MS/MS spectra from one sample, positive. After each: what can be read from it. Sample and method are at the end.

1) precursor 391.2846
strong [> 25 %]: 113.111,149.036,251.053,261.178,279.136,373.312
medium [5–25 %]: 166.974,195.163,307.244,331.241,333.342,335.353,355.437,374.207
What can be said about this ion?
The ion is C24H39O4+. A better scan would help confirm this. Some main peaks are unassigned, so the spectrum may be mixed. Observed at 1627 s.

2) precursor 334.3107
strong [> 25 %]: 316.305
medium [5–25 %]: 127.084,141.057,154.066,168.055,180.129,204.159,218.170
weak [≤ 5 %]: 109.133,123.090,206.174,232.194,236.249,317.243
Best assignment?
Tentative composition C22H40NO+. Some main peaks are unassigned, so the spectrum may be mixed. Observed at 1593 s.

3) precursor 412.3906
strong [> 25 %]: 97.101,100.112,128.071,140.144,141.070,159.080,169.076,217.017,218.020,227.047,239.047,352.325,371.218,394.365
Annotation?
Low-mass fragments fit 141.070 C11H9+, 140.144 C9H18N+, 100.112 C6H14N+, 97.101 C7H13+. Observed at 1552 s.

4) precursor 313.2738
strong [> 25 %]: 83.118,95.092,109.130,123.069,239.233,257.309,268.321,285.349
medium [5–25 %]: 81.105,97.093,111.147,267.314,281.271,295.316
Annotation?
The ion is C19H37O3+. A better scan would help confirm this. Some main peaks are unassigned, so the spectrum may be mixed. Observed at 1559 s.

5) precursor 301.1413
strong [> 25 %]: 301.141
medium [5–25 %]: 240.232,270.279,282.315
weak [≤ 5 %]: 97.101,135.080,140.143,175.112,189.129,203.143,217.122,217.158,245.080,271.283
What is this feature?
Tentative composition C16H22NaO4+. The call may need more than this one scan. Observed at 1598 s.

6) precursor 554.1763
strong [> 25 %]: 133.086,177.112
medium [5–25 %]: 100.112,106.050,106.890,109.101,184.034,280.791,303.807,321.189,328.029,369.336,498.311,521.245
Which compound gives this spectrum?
Low-mass fragments fit 109.101 C8H13+, 106.050 C3H8NO3+, 100.112 C6H14N+. Observed at 1602 s.

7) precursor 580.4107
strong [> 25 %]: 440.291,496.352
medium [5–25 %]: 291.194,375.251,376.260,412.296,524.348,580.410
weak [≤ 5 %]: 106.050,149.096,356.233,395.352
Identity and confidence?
Tentative composition C35H54N3O4+. Observed at 1589 s.
Peaks:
- 375.251 C23H35O4+
- 376.260 C21H34N3O3+
- 412.296 C25H38N3O2+
- 440.291 C26H38N3O3+
- 496.352 C30H46N3O3+ (loss of C5H8O)
- 524.348 C31H46N3O4+ (loss of C4H8)
- 580.410 C35H54N3O4+ (precursor)

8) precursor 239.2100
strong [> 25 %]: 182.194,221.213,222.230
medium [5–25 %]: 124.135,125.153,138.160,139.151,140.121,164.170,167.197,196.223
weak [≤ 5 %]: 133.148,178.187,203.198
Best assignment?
The ion is C14H27N2O+. A better scan would help confirm this. Some main peaks are unassigned, so the spectrum may be mixed. Observed at 1582 s.

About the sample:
Source: Homo sapiens
Instrument: LTQ Orbitrap Velos
Preparation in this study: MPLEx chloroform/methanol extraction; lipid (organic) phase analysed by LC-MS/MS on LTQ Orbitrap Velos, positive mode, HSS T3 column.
Time: 36 h
Material: primary human airway epithelial cells
Method: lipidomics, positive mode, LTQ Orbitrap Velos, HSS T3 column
Treatment: mock infection
Extract: MPLEx chloroform/methanol, organic phase
Data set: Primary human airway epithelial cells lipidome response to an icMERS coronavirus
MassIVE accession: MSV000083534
